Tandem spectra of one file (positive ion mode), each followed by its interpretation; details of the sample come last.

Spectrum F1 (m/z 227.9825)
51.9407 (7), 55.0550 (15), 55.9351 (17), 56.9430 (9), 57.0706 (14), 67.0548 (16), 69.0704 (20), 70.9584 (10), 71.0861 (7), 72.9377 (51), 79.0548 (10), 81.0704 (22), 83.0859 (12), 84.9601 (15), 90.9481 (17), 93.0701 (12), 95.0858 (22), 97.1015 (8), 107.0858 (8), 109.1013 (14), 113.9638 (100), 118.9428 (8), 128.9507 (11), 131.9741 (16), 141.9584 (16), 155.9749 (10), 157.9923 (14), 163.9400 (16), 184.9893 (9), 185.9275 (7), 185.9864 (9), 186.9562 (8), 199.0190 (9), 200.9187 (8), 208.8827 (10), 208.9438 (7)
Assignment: Likely iron adduct ion: FeC6H8N2O4+. Observed at 6.8 min.

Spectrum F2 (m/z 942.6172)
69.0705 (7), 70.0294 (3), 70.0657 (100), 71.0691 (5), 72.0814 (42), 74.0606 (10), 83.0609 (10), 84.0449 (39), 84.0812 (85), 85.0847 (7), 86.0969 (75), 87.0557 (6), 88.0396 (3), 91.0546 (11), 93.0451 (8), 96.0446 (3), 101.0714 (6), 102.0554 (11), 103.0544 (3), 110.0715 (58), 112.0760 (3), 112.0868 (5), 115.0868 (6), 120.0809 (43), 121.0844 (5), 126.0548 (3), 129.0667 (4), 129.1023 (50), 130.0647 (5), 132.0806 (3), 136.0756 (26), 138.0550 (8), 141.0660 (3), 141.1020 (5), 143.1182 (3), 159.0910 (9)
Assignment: Fragments with one fitting formula: 138.0550 C7H8NO2+, 129.1023 C6H13N2O+, 120.0809 C8H10N+, 115.0868 C5H11N2O+, 112.0868 C5H10N3+, 110.0715 C5H8N3+, 102.0554 C4H8NO2+, 101.0714 C4H9N2O+, 93.0451 C5H5N2+, 91.0546 C7H7+, 87.0557 C3H7N2O+, 86.0969 C5H12N+, 84.0812 C5H10N+, 84.0449 C4H6NO+, 83.0609 C4H7N2+, 74.0606 C3H8NO+, 72.0814 C4H10N+, 70.0657 C4H8N+, 69.0705 C5H9+. Observed at 6.2 min.

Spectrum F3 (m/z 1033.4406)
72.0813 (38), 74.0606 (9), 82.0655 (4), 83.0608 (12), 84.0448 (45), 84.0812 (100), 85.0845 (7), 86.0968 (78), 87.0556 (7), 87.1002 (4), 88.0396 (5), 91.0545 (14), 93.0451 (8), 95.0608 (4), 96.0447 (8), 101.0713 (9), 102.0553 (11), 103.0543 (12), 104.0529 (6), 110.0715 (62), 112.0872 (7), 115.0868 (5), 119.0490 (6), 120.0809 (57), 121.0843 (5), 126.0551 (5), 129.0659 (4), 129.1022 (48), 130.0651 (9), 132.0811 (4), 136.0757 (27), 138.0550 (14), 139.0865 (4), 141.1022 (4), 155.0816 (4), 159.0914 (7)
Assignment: Fragments with one fitting formula: 159.0914 C10H11N2+, 138.0550 C7H8NO2+, 136.0757 C8H10NO+, 130.0651 C9H8N+, 129.1022 C6H13N2O+, 126.0551 C6H8NO2+, 120.0809 C8H10N+, 115.0868 C5H11N2O+, 112.0872 C5H10N3+, 110.0715 C5H8N3+, 103.0543 C8H7+, 102.0553 C4H8NO2+, 101.0713 C4H9N2O+, 96.0447 C5H6NO+, 93.0451 C5H5N2+, 91.0545 C7H7+, 87.0556 C3H7N2O+, 86.0968 C5H12N+, 84.0812 C5H10N+, 84.0448 C4H6NO+, 83.0608 C4H7N2+, 74.0606 C3H8NO+, 72.0813 C4H10N+. Observed at 6.1 min.

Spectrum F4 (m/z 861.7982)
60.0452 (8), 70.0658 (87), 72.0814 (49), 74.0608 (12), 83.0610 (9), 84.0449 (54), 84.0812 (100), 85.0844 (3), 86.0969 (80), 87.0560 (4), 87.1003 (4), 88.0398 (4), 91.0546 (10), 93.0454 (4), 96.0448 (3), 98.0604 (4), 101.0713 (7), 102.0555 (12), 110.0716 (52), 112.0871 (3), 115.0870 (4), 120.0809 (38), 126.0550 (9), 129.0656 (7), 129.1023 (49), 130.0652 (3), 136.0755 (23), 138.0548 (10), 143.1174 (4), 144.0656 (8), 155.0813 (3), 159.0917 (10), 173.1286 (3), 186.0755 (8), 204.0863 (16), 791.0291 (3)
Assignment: Fragments with one fitting formula: 159.0917 C10H11N2+, 144.0656 C6H10NO3+, 129.1023 C6H13N2O+, 129.0656 C5H9N2O2+, 126.0550 C6H8NO2+, 120.0809 C8H10N+, 110.0716 C5H8N3+, 102.0555 C4H8NO2+, 101.0713 C4H9N2O+, 91.0546 C7H7+, 86.0969 C5H12N+, 84.0812 C5H10N+, 84.0449 C4H6NO+, 83.0610 C4H7N2+, 74.0608 C3H8NO+, 72.0814 C4H10N+, 70.0658 C4H8N+, 60.0452 C2H6NO+. Observed at 6.2 min.

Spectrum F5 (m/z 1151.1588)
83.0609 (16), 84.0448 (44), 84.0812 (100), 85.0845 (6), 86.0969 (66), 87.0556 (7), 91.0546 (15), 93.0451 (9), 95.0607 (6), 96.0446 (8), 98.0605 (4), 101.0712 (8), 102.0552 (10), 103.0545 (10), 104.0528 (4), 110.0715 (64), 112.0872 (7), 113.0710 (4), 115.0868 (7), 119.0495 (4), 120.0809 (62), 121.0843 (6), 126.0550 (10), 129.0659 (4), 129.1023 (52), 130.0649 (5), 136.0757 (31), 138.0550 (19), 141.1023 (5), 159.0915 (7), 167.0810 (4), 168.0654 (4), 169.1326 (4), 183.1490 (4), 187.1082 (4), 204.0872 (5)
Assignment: Fragments with one fitting formula: 159.0915 C10H11N2+, 138.0550 C7H8NO2+, 136.0757 C8H10NO+, 130.0649 C9H8N+, 129.1023 C6H13N2O+, 126.0550 C6H8NO2+, 120.0809 C8H10N+, 115.0868 C5H11N2O+, 112.0872 C5H10N3+, 110.0715 C5H8N3+, 103.0545 C8H7+, 102.0552 C4H8NO2+, 101.0712 C4H9N2O+, 96.0446 C5H6NO+, 95.0607 C5H7N2+, 93.0451 C5H5N2+, 91.0546 C7H7+, 87.0556 C3H7N2O+, 86.0969 C5H12N+, 84.0812 C5H10N+, 84.0448 C4H6NO+, 83.0609 C4H7N2+. Observed at 6.1 min.

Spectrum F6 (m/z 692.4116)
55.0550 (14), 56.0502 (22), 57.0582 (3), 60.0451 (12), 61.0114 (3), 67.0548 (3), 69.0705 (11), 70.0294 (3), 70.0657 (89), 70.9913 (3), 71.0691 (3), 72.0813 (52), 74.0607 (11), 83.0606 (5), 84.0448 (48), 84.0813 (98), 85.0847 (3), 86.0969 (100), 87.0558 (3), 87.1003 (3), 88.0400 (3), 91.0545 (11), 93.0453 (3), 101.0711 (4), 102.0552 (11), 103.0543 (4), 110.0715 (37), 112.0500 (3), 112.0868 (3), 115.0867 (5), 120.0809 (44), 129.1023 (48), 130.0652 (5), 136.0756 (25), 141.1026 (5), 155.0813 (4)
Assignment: Ranked ion formulas (unconfirmed): C36H58N3O10+ 0.21. Fragments with one fitting formula: 130.0652 C9H8N+, 129.1023 C6H13N2O+, 120.0809 C8H10N+, 110.0715 C5H8N3+, 102.0552 C4H8NO2+, 91.0545 C7H7+, 86.0969 C5H12N+, 84.0813 C5H10N+, 84.0448 C4H6NO+, 74.0607 C3H8NO+, 72.0813 C4H10N+, 70.0657 C4H8N+, 69.0705 C5H9+, 60.0451 C2H6NO+, 56.0502 C3H6N+, 55.0550 C4H7+. Observed at 6.1 min.

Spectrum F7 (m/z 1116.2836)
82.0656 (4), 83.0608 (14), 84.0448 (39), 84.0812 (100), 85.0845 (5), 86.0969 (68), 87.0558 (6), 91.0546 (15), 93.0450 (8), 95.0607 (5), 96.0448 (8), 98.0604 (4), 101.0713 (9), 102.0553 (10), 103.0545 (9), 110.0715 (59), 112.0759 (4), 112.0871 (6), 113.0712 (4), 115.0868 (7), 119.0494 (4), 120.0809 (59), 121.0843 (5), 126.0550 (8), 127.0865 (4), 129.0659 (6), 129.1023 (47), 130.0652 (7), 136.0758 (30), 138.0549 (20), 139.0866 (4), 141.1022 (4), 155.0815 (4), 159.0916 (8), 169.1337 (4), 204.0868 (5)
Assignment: Fragments with one fitting formula: 159.0916 C10H11N2+, 138.0549 C7H8NO2+, 136.0758 C8H10NO+, 130.0652 C9H8N+, 129.1023 C6H13N2O+, 129.0659 C5H9N2O2+, 126.0550 C6H8NO2+, 120.0809 C8H10N+, 115.0868 C5H11N2O+, 112.0871 C5H10N3+, 110.0715 C5H8N3+, 103.0545 C8H7+, 102.0553 C4H8NO2+, 101.0713 C4H9N2O+, 96.0448 C5H6NO+, 95.0607 C5H7N2+, 93.0450 C5H5N2+, 91.0546 C7H7+, 87.0558 C3H7N2O+, 86.0969 C5H12N+, 84.0812 C5H10N+, 84.0448 C4H6NO+, 83.0608 C4H7N2+. Observed at 6.1 min.

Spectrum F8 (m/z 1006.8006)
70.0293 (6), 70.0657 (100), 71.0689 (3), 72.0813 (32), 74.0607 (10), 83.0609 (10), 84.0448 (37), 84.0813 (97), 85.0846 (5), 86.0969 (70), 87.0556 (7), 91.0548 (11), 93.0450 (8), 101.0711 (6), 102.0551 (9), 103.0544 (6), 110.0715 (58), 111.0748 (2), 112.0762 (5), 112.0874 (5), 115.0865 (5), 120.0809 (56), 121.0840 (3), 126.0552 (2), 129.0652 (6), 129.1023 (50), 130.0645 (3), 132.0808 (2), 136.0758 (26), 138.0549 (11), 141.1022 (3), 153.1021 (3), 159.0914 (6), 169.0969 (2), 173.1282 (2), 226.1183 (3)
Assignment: Fragments with one fitting formula: 159.0914 C10H11N2+, 138.0549 C7H8NO2+, 136.0758 C8H10NO+, 129.1023 C6H13N2O+, 120.0809 C8H10N+, 112.0874 C5H10N3+, 110.0715 C5H8N3+, 103.0544 C8H7+, 102.0551 C4H8NO2+, 101.0711 C4H9N2O+, 93.0450 C5H5N2+, 91.0548 C7H7+, 87.0556 C3H7N2O+, 86.0969 C5H12N+, 84.0813 C5H10N+, 84.0448 C4H6NO+, 83.0609 C4H7N2+, 74.0607 C3H8NO+, 72.0813 C4H10N+, 70.0657 C4H8N+, 70.0293 C3H4NO+. Observed at 6.2 min.

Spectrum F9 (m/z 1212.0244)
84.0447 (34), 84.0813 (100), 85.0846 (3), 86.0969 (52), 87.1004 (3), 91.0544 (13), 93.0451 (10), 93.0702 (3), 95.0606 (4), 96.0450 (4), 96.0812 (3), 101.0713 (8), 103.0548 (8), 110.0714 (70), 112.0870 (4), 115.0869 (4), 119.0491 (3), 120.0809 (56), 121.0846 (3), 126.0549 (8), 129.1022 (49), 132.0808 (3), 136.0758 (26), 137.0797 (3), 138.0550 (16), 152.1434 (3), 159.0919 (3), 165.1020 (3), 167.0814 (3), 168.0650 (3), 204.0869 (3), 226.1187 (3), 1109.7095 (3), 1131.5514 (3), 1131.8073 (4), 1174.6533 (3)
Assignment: Fragments with one fitting formula: 138.0550 C7H8NO2+, 136.0758 C8H10NO+, 129.1022 C6H13N2O+, 120.0809 C8H10N+, 110.0714 C5H8N3+, 103.0548 C8H7+, 101.0713 C4H9N2O+, 93.0451 C5H5N2+, 91.0544 C7H7+, 86.0969 C5H12N+, 84.0813 C5H10N+, 84.0447 C4H6NO+. Observed at 6.2 min.

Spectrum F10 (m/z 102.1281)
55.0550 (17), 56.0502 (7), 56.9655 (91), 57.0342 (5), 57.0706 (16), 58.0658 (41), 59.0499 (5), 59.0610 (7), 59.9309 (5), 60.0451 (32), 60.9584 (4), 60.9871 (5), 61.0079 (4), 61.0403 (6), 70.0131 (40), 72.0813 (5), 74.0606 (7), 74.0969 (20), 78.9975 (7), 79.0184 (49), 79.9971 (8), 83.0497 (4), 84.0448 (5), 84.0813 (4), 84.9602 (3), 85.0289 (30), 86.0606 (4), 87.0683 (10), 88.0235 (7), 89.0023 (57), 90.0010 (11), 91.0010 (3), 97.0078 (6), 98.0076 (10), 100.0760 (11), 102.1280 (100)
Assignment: Tentative composition C6H16N+. The call may need more than this one scan. Some main peaks are unassigned, so the spectrum may be mixed. Observed at 6.8 min.

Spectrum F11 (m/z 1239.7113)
86.0969 (86, C5H12N+), 87.0560 (6, C3H7N2O+), 91.0546 (23, C7H7+), 93.0451 (15, C5H5N2+), 95.0607 (6, C5H7N2+), 96.0447 (15, C5H6NO+), 98.0605 (8, C5H8NO+), 101.0714 (12, C4H9N2O+), 102.0552 (12, C4H8NO2+), 103.0544 (16, C8H7+), 110.0715 (100, C5H8N3+), 112.0758 (6), 112.0870 (10, C5H10N3+), 113.0713 (7, C5H9N2O+), 115.0867 (13, C5H11N2O+), 119.0493 (8, C8H7O+), 120.0809 (91, C8H10N+), 121.0842 (6), 126.0549 (14, C6H8NO2+), 127.0866 (7, C6H11N2O+), 129.0659 (6, C5H9N2O2+), 129.1022 (76, C6H13N2O+), 130.0651 (11, C9H8N+), 136.0758 (48, C8H10NO+), 138.0550 (41, C7H8NO2+), 139.0864 (7, C7H11N2O+), 141.1023 (8, C7H13N2O+), 144.0653 (7, C6H10NO3+), 153.1020 (7, C8H13N2O+), 155.0816 (7, C7H11N2O2+), 159.0914 (10, C10H11N2+), 167.0808 (6), 168.0654 (7, C8H10NO3+), 183.1490 (6, C10H19N2O+), 204.0868 (9, C8H14NO5+), 212.1029 (6, C9H14N3O3+)
Assignment: Tentative composition C64H95N12O13+. Observed at 6.1 min.

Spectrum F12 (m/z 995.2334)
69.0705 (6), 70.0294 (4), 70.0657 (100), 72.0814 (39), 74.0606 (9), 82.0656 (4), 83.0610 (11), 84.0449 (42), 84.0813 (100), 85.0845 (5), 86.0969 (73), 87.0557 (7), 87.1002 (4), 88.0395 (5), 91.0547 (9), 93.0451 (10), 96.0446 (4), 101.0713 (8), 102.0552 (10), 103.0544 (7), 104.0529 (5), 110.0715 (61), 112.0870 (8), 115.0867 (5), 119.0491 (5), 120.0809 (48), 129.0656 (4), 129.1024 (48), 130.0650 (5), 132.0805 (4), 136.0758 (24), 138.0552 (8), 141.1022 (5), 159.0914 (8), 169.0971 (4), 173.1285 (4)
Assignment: Fragments with one fitting formula: 138.0552 C7H8NO2+, 136.0758 C8H10NO+, 130.0650 C9H8N+, 129.1024 C6H13N2O+, 120.0809 C8H10N+, 115.0867 C5H11N2O+, 112.0870 C5H10N3+, 110.0715 C5H8N3+, 103.0544 C8H7+, 102.0552 C4H8NO2+, 101.0713 C4H9N2O+, 93.0451 C5H5N2+, 91.0547 C7H7+, 88.0395 C3H6NO2+, 87.0557 C3H7N2O+, 86.0969 C5H12N+, 84.0813 C5H10N+, 84.0449 C4H6NO+, 83.0610 C4H7N2+, 74.0606 C3H8NO+, 72.0814 C4H10N+, 70.0657 C4H8N+, 69.0705 C5H9+. Observed at 6.1 min.

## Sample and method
Instrument: Q Exactive
Run type: blank
Method: C8 column, positive mode, Q Exactive
Data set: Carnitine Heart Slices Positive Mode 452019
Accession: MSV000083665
